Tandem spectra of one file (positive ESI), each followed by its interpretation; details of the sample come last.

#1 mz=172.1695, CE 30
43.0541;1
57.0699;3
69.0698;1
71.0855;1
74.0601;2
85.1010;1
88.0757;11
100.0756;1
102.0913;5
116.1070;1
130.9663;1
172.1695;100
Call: [M+H]+ of C10H21NO, probably Decanamide, CCCCCCCCCC(N)=O. Observed at 5.1 min.
Structure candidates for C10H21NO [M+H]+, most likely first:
  Decanamide, CCCCCCCCCC(N)=O: 74%
  none of these: 26%

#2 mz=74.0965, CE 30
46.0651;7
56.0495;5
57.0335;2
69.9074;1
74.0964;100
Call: Composition C4H12N+; not identified further. The spectrum may be mixed. Observed at 5.1 min.

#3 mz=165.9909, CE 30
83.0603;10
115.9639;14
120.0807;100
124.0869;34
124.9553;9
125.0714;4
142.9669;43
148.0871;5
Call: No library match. No confident formula. Observed at 5.1 min.

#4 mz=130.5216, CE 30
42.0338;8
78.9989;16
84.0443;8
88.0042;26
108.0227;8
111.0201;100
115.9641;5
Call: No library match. No confident formula. The spectrum may be mixed. Observed at 5.1 min.

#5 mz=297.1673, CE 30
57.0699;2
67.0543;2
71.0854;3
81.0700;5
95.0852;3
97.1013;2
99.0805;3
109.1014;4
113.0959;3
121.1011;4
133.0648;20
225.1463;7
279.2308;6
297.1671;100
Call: Best ion formula, uncertain: C14H26NaO5+. Observed at 5.1 min.

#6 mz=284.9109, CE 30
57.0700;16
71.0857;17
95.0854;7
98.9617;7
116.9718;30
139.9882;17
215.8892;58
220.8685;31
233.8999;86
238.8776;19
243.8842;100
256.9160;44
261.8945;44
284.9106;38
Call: Reads as inorganic or metal-containing ion. Observed at 5.1 min.

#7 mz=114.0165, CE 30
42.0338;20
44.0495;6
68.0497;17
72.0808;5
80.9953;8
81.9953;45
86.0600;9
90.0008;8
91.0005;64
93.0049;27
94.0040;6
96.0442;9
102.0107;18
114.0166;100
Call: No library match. No confident formula. Fragments with one fitting formula: 42.0338 C2H4N+. Observed at 5.1 min.

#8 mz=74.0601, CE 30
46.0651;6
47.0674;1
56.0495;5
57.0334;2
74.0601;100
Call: Composition C3H8NO+; not identified further. Possibly formed in the source. The spectrum may be mixed. Observed at 5.1 min.

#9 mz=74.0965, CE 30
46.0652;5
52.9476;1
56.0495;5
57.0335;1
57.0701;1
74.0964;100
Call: Composition C4H12N+; not identified further. The spectrum may be mixed. Observed at 5.2 min.

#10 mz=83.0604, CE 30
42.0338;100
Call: Composition C4H7N2+; not identified further. Observed at 5.2 min.

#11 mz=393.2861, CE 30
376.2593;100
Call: Best ion formula, uncertain: C21H37N4O3+. Observed at 5.2 min.
Structure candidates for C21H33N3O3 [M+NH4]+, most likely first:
  CC(C)(C)C(=O)Nc1cc(NC(=O)C(C)(C)C)cc(NC(=O)C(C)(C)C)c1: 46%
  none of these: 54%

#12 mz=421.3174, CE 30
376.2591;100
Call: Best ion formula, uncertain: C23H41N4O3+. Observed at 5.2 min.

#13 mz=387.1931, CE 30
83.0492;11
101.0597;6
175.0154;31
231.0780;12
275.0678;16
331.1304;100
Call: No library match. Formula candidates: C19H32O6P+, score 0.85; C24H28NaO3+, score 0.10. Top candidate: [M+H]+ of C19H31O6P. Neutral losses: C4H8 to 331.1304. Fragments with one fitting formula: 101.0597 C5H9O2+, 83.0492 C5H7O+. Observed at 5.2 min.

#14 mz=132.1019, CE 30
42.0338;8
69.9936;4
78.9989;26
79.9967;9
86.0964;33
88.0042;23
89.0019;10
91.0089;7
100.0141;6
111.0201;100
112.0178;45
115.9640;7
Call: Composition C6H14NO2+; not identified further. Some main peaks are unassigned, so the spectrum may be mixed. The spectrum may be mixed. Observed at 5.2 min.

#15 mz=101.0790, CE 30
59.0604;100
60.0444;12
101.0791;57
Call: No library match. No confident formula. The spectrum may be mixed. Observed at 5.2 min.

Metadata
Source: Lacticaseibacillus casei
Mass spectrometer: Thermo Orbitrap Exploris 120
Medium: MRS
Dose: 1.5 mM
Material: bacterial cells
Treatment: hydrogen peroxide oxidative stress
Genotype: wild type
Time: 2 hours
Method: positive ion mode, reversed phase
Study: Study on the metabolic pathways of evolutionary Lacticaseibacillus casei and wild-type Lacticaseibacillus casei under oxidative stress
